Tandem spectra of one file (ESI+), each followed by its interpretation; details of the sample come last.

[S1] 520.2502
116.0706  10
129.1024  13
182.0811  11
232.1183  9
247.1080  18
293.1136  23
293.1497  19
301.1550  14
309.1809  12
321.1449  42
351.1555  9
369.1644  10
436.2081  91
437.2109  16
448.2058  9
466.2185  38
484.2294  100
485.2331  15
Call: Neutral losses: 2 H2O to 484.2294, 3 H2O to 466.2185. By mass alone: 116.0706 C5H10NO2+. It comes off at 1.3 min.

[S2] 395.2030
116.0707  36 (C5H10NO2+)
120.0809  23
128.1071  44 (C7H14NO+)
132.1020  34 (C6H14NO2+)
166.0865  16 (C9H12NO2+)
187.1080  12 (C8H15N2O3+)
187.1443  17 (C9H19N2O2+)
211.1443  45 (C11H19N2O2+ (C5H12O7 lost))
215.1393  18 (C10H19N2O3+ (C6H12O6 lost))
229.1550  22 (C11H21N2O3+ (C5H10O6 lost))
233.1499  93 (C10H21N2O4+ (C6H10O5 lost))
239.1393  11
257.1498  80 (C12H21N2O4+ (C4H10O5 lost))
275.1605  100 (C12H23N2O5+ (C4H8O4 lost))
276.1640  11
310.1848  56
311.1604  39 (C15H23N2O5+ (CH8O4 lost))
311.1872  12
Call: Best ion formula, uncertain: C16H31N2O9+. Confidence 0.53. It comes off at 1.5 min.

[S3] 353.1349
120.0809  8
159.0766  4 (C6H11N2O3+ (C10H10O4 lost))
166.0865  7 (C9H12NO2+ (C7H9NO5 lost))
182.0450  14 (C8H8NO4+ (C8H13NO3 lost))
222.0400  100 (C10H8NO5+ (C6H13NO2 lost))
223.0432  5
239.1004  6
263.1394  12 (C14H19N2O3+ (C2H2O4 lost))
309.1448  19 (C15H21N2O5+ (CO2 lost))
353.1344  40 (C16H21N2O7+ precursor)
Call: C16H21N2O7+; most likely C16H20N2O7 as [M+H]+. No structure assigned. Confidence 0.84. It comes off at 1.4 min.

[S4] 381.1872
102.0550  16 (C4H8NO2+)
132.1020  44 (C6H14NO2+)
173.1286  36 (C8H17N2O2+)
197.1286  46 (C10H17N2O2+ (C5H12O7 lost))
201.1235  22 (C9H17N2O3+ (C6H12O6 lost))
215.1393  11 (C10H19N2O3+ (C5H10O6 lost))
219.1342  100 (C9H19N2O4+ (C6H10O5 lost))
220.1378  6
225.1236  8
243.1342  77 (C11H19N2O4+ (C4H10O5 lost))
244.1379  5
261.1448  48 (C11H21N2O5+ (C4H8O4 lost))
297.1448  43 (C14H21N2O5+ (CH8O4 lost))
327.1555  7 (C15H23N2O6+ (3 H2O lost))
Call: C15H29N2O9+; most likely C15H28N2O9 as [M+H]+. No structure assigned. Likely class: Carboxylic acids and derivatives. Confidence 0.90. It comes off at 1.1 min.

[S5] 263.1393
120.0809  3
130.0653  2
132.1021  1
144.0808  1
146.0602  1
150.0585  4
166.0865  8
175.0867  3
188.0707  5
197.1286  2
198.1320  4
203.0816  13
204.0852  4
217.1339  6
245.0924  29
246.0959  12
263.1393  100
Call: Best ion formula, uncertain: C14H19N2O3+. Possibly formed in the source. It comes off at 1.3 min.

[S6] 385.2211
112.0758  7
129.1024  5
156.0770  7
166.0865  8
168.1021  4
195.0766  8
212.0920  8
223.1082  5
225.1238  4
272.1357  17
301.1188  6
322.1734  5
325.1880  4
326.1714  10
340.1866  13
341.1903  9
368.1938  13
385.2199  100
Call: Neutral losses: NH3 to 368.1938. By mass alone: 156.0770 C6H10N3O2+, 112.0758 C6H10NO+. It comes off at 1.3 min.

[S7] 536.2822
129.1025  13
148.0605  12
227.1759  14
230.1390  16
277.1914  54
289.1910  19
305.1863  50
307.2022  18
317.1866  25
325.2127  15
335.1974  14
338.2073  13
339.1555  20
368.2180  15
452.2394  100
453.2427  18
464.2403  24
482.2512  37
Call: Neutral losses: 3 H2O to 482.2512. By mass alone: 148.0605 C5H10NO4+. It comes off at 1.4 min.

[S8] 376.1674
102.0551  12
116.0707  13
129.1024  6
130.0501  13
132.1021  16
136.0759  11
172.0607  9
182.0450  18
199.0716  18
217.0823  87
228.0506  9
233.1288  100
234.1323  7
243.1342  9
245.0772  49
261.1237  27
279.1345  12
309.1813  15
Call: By mass alone: 172.0607 C7H10NO4+, 136.0759 C8H10NO+, 132.1021 C6H14NO2+, 130.0501 C5H8NO3+, 116.0707 C5H10NO2+, 102.0551 C4H8NO2+. It comes off at 1.3 min.

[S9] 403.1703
129.1023  33
130.0863  22 (C6H12NO2+)
147.1129  10 (C6H15N2O2+)
170.0428  9 (C5H9NNaO4+)
171.1129  10 (C8H15N2O2+)
188.1071  12 (C12H14NO+)
229.1187  10 (C10H17N2O4+ (C5H11NaO5 lost))
249.1236  29 (C13H17N2O3+ (C2H11NaO6 lost))
253.1163  12 (C10H18N2NaO4+ (C5H10O5 lost))
267.1342  27 (C13H19N2O4+ (C2H9NaO5 lost))
277.1190  13 (C14H17N2O4+ (CH11NaO5 lost))
283.1266  100 (C11H20N2NaO5+ (C4H8O4 lost))
295.1291  19 (C14H19N2O5+ (CH9NaO4 lost))
312.1317  15 (C14H20N2O6+•)
313.1397  20 (C14H21N2O6+ (CH7NaO3 lost))
340.1393  15
385.1609  10
403.1713  73 (C15H28N2NaO9+ precursor)
Call: Best ion formula, uncertain: C15H28N2NaO9+. This ion alone may not settle the call. Confidence 0.67. It comes off at 1.1 min.

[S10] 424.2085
129.1024  31
130.0864  15 (C6H12NO2+)
136.0759  89 (C8H10NO+)
147.1130  37 (C6H15N2O2+)
148.0607  16 (C5H10NO4+)
213.1237  22 (C10H17N2O3+)
243.1343  14 (C11H19N2O4+ (C9H11NO3 lost))
249.1601  100 (C14H21N2O2+ (C6H9NO5 lost))
261.1451  17 (C11H21N2O5+ (C9H9NO2 lost))
277.1552  13 (C15H21N2O3+ (C5H9NO4 lost))
310.1765  42 (C15H24N3O4+ (C5H6O3 lost))
321.1448  16 (C16H21N2O5+ (C4H9NO2 lost))
339.1556  37 (C16H23N2O6+ (C4H7NO lost))
340.1590  18
341.1530  27
371.1634  15
389.1717  46 (C20H25N2O6+ (H2O + NH3 lost))
424.2081  20 (C20H30N3O7+ precursor)
Call: [M+H]+ of C20H29N3O7; a weak lead is Leu-Tyr-Glu, CC(C)CC(N)C(=O)NC(Cc1ccc(O)cc1)C(=O)NC(CCC(=O)O)C(=O)O or something close to it. Likely class: Polypeptides. Confidence 0.51. It comes off at 1.4 min.

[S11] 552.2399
129.1023  23
132.1021  46 (C6H14NO2+)
243.1342  38 (C11H19N2O4+)
271.1290  29 (C12H19N2O5+)
309.1085  58
319.0924  22
337.1035  73
339.1191  15
339.1549  15 (C16H23N2O6+)
349.1034  66
367.1145  25
382.1615  17 (C19H26O8+•)
437.2151  14 (C18H33N2O10+ (C4H5NO3 lost))
450.1873  21 (C21H28N3O8+ (CH10O5 lost))
468.1982  100 (C21H30N3O9+ (CH8O4 lost))
469.2016  16
480.1981  29 (C22H30N3O9+ (H8O4 lost))
498.2084  31 (C22H32N3O10+ (3 H2O lost))
Call: C22H38N3O13+; most likely C22H37N3O13 as [M+H]+. No structure assigned. A better scan would help confirm this. Confidence 0.83. It comes off at 1.3 min.

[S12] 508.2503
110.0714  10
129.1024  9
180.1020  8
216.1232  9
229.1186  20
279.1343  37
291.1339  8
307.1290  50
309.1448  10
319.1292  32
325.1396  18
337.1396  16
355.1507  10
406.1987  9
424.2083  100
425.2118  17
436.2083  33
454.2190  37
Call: Neutral losses: 3 H2O to 454.2190. By mass alone: 110.0714 C5H8N3+. It comes off at 1.5 min.

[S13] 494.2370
110.0715  7 (C5H8N3+)
118.0863  9 (C5H12NO2+)
129.1024  8
215.1031  14 (C9H15N2O4+)
216.1231  9 (C10H18NO4+)
263.1395  10 (C14H19N2O3+)
265.1187  22 (C13H17N2O4+)
267.1342  14 (C13H19N2O4+)
277.1183  7
293.1136  46
305.1136  36
311.1242  22
323.1243  7
341.1342  11
410.1928  100 (C19H28N3O7+ (CH8O4 lost))
411.1983  10
422.1927  40 (C20H28N3O7+ (H8O4 lost))
440.2031  23 (C20H30N3O8+ (3 H2O lost))
Call: C20H36N3O11+; most likely C20H35N3O11 as [M+H]+. No structure assigned. Confidence 0.70. It comes off at 1.4 min.
Possible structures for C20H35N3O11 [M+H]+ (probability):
CC(C)C(NC(=O)C(CC(=O)O)NC(=O)C(NCC(=O)C(O)C(O)C(O)CO)C(C)C)C(=O)O (in silico) 0.13
other 0.87

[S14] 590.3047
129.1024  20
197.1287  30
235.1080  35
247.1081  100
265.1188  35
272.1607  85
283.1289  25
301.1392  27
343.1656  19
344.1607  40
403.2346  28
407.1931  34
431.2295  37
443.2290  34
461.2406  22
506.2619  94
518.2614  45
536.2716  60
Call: Neutral losses: 3 H2O to 536.2716. It comes off at 1.5 min.

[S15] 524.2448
129.1023  17
229.1551  20 (C11H21N2O3+)
231.0973  21 (C9H15N2O5+)
243.1342  57 (C11H19N2O4+)
261.1444  32 (C11H21N2O5+)
263.1392  51 (C14H19N2O3+)
265.0821  19 (C12H13N2O5+)
277.0822  32 (C13H13N2O5+)
281.1128  25 (C13H17N2O5+)
295.0929  48
297.1439  18 (C14H21N2O5+)
309.1082  40
311.1242  21
339.1190  29
396.1763  31 (C18H26N3O7+ (C3H12O5 lost))
426.1873  17 (C19H28N3O8+ (C2H10O4 lost))
440.2033  100 (C20H30N3O8+ (CH8O4 lost))
470.2136  19 (C21H32N3O9+ (3 H2O lost))
Call: C21H38N3O12+; most likely C21H37N3O12 as [M+H]+. No structure assigned. A better scan would help confirm this. Confidence 0.83. It comes off at 1.3 min.

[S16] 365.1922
128.1071  14 (C7H14NO+)
129.1024  10
132.1020  32 (C6H14NO2+)
157.1338  14 (C8H17N2O+)
181.1337  8 (C10H17N2O+ (C5H12O7 lost))
187.1078  11 (C8H15N2O3+ (C7H14O5 lost))
199.1443  24 (C10H19N2O2+ (C5H10O6 lost))
203.1393  54 (C9H19N2O3+ (C6H10O5 lost))
210.1127  9
227.1393  9 (C11H19N2O3+ (C4H10O5 lost))
235.1443  8 (C13H19N2O2+ (C2H10O6 lost))
245.1499  89 (C11H21N2O4+ (C4H8O4 lost))
281.1499  100 (C14H21N2O4+ (CH8O4 lost))
282.1533  9
302.0876  8
311.1605  15 (C15H23N2O5+ (3 H2O lost))
329.1714  21 (C15H25N2O6+ (2 H2O lost))
347.1243  8
Call: C15H29N2O8+; most likely C15H28N2O8 as [M+H]+. No structure assigned. Confidence 0.89. It comes off at 1.2 min.

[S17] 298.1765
167.1544  100 (C10H19N2+ (C4H5NO4 lost))
168.1578  6
195.1493  87 (C11H19N2O+ (C3H5NO3 lost))
196.1527  5
201.1235  36 (C9H17N2O3+ (C5H7NO lost))
223.1444  74 (C12H19N2O2+ (C2H5NO2 lost))
224.1479  6
298.1764  80 (C14H24N3O4+ precursor)
Call: Best ion formula, uncertain: C14H24N3O4+. Confidence 0.52. It comes off at 1.5 min.

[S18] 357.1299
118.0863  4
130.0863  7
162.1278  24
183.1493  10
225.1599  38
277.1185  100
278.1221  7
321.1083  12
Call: Tentative formulas, best first: C15H21N2O8+ (score 0.38, explains 92%). Neutral losses: 2 H2O to 321.1083. By mass alone: 130.0863 C6H12NO2+. It comes off at 1.5 min.

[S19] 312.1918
116.0707  25 (C5H10NO2+ (C10H16N2O2 lost))
169.1337  100 (C9H17N2O+ (C6H9NO3 lost))
170.1371  4
197.1286  59 (C10H17N2O2+ (C5H9NO2 lost))
213.1236  6 (C10H17N2O3+ (C5H9NO lost))
215.1392  4 (C10H19N2O3+ (C5H7NO lost))
277.1184  6
Call: [M+H]+ of C15H25N3O4; a weak lead is Pro-Val-Pro, CC(C)C(NC(=O)C1CCCN1)C(=O)N1CCCC1C(=O)O or something close to it. Likely class: Carboxylic acids and derivatives. Confidence 0.52. It comes off at 1.0 min.
Possible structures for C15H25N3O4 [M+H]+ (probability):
Pro-Val-Pro, CC(C)C(NC(=O)C1CCCN1)C(=O)N1CCCC1C(=O)O 0.42
Val-pro-pro, CC(C)C(N)C(=O)N1CCCC1C(=O)N1CCCC1C(=O)O 0.11
other 0.47

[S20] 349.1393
116.0707  65 (C5H10NO2+)
136.0759  33 (C8H10NO+)
166.0866  26 (C9H12NO2+ (C8H9NO4 lost))
174.0400  69 (C6H8NO5+ (C11H13NO lost))
188.0708  71 (C11H10NO2+ (C6H11NO4 lost))
207.1130  34 (C11H15N2O2+ (C6H6O4 lost))
210.0762  28 (C10H12NO4+ (C7H9NO2 lost))
228.0870  40 (C10H14NO5+ (C7H7NO lost))
229.0980  69 (C13H13N2O2+ (C4H8O4 lost))
238.0712  46 (C11H12NO5+ (C6H9NO lost))
256.0818  64 (C11H14NO6+ (C6H7N lost))
258.1129  32 (C15H16NO3+ (C2H5NO3 lost))
266.0661  41 (C12H12NO6+ (C5H9N lost))
284.0768  100
285.0798  32
302.0874  69
332.1133  68 (C17H18NO6+ (NH3 lost))
349.1393  43 (C17H21N2O6+ precursor)
Call: Composition C17H21N2O6+; not identified further. Likely class: Carboxylic acids and derivatives. Confidence 0.96. It comes off at 1.1 min.

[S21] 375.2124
102.0551  14 (C4H8NO2+)
116.0708  17 (C5H10NO2+)
129.1024  20
130.0500  15 (C5H8NO3+)
130.0865  14 (C6H12NO2+)
132.1020  18 (C6H14NO2+)
147.1130  32 (C6H15N2O2+)
182.0451  18 (C8H8NO4+ (C9H23NO3 lost))
199.0715  18 (C8H11N2O4+ (C9H20O3 lost))
217.0823  97 (C8H13N2O5+ (C9H18O2 lost))
233.1288  100
243.1342  12 (C11H19N2O4+ (C6H12O3 lost))
245.0772  59 (C9H13N2O6+ (C8H18O lost))
260.1973  30
261.1238  30 (C14H17N2O3+ (C3H14O4 lost))
279.1343  14 (C14H19N2O4+ (C3H12O3 lost))
309.1813  48 (C16H25N2O4+ (CH6O3 lost))
339.1921  16 (C17H27N2O5+ (2 H2O lost))
Call: C17H31N2O7+; most likely C17H30N2O7 as [M+H]+. No structure assigned. A better scan would help confirm this. Confidence 0.72. It comes off at 1.3 min.

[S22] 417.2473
112.0870  3 (C5H10N3+)
115.0866  3 (C5H11N2O+)
116.0708  3 (C5H10NO2+)
129.1024  7
130.0501  6 (C5H8NO3+)
140.0821  3 (C6H10N3O+)
175.1192  5 (C6H15N4O2+)
185.1283  3 (C9H17N2O2+)
229.1184  4 (C10H17N2O4+ (C7H16N4O2 lost))
271.1767  12 (C12H23N4O3+ (C5H10N2O3 lost))
286.1514  11 (C11H20N5O4+ (C6H13NO2 lost))
297.1425  11 (C12H19N5O4+•)
304.1619  64 (C11H22N5O5+ (C6H11NO lost))
305.1652  4
369.2238  3 (C16H29N6O4+ (CH4O2 lost))
372.2443  3
399.2359  5 (C17H31N6O5+ (H2O lost))
417.2462  100 (C17H33N6O6+ precursor)
Call: Best ion formula, uncertain: C17H33N6O6+. Confidence 0.76. It comes off at 1.4 min.

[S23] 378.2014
116.0707  92 (C5H10NO2+)
129.1023  7
136.0758  72 (C8H10NO+)
232.0719  4 (C11H10N3O3+ (C8H18O2 lost))
235.1443  100 (C13H19N2O2+ (C6H9NO3 lost))
236.1480  7
250.0825  6 (C11H12N3O4+ (C8H16O lost))
263.1393  18 (C14H19N2O3+ (C5H9NO2 lost))
279.1343  8 (C14H19N2O4+ (C5H9NO lost))
342.1565  7
Call: [M+H]+ of C19H27N3O5; a weak lead is Tyr-Val-Pro, CC(C)C(NC(=O)C(N)Cc1ccc(O)cc1)C(=O)N1CCCC1C(=O)O or something close to it. Likely class: Carboxylic acids and derivatives. Confidence 0.69. It comes off at 1.5 min.
Possible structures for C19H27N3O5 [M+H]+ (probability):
Tyr-Val-Pro, CC(C)C(NC(=O)C(N)Cc1ccc(O)cc1)C(=O)N1CCCC1C(=O)O 0.69
Val-Tyr-Pro, CC(C)C(N)C(=O)NC(Cc1ccc(O)cc1)C(=O)N1CCCC1C(=O)O 0.12
other 0.19

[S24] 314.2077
152.0569  5
169.1337  100 (C9H17N2O+ (C6H11NO3 lost))
197.1286  55 (C10H17N2O2+ (C5H11NO2 lost))
217.1550  11 (C10H21N2O3+ (C5H7NO lost))
314.2076  9 (C15H28N3O4+ precursor)
Call: Likely Pro-Val-Val, CC(C)C(NC(=O)C(NC(=O)C1CCCN1)C(C)C)C(=O)O or a close isomer (C15H27N3O4, [M+H]+). Likely class: Polypeptides. Confidence 0.79. It comes off at 1.3 min.
Possible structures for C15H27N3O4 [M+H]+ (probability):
Pro-Val-Val, CC(C)C(NC(=O)C(NC(=O)C1CCCN1)C(C)C)C(=O)O 0.79
other 0.21

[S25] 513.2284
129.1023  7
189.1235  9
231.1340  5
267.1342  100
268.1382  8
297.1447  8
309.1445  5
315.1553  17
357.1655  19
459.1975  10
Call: Neutral losses: 3 H2O to 459.1975. It comes off at 1.5 min.

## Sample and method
Species: Streptomyces sp. BK438
Instrument: Q Exactive
Study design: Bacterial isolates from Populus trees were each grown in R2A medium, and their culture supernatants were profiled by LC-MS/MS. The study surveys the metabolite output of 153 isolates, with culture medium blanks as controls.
Medium: R2A
Strain: Streptomyces sp. BK438
Material: culture supernatant
Extract: methanol-water (1:1)
Method: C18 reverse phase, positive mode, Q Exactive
Data set: Populus trees 153 microbial isolates
Tags: Populus tree, Plant-microbiome
